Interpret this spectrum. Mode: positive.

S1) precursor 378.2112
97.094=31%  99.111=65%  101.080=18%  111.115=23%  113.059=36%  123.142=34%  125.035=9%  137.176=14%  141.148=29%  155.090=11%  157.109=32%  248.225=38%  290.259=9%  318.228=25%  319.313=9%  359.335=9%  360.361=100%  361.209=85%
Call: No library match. No formula scored well. Low-mass fragments fit 125.035 C5H5N2O2+, 113.059 C6H9O2+. Retention 1218 s.

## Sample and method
Source: Homo sapiens
Acquired on: LTQ Orbitrap Velos
Study design: Human hepatocarcinoma cells (Huh7) were infected with Ebola virus or mock-treated and sampled over a 0-72 h time course for lipidomics. The design compares infected cells with time-matched mock controls.
Preparation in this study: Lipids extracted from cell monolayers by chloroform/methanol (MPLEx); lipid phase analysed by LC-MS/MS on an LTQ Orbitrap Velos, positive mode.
This injection: extract: chloroform/methanol lipid phase (MPLEx); method: lipidomics LC-MS/MS positive mode, LTQ Orbitrap Velos; treatment: mock infection (no virus); time: 8 h; material: hepatocarcinoma cell line cells
Data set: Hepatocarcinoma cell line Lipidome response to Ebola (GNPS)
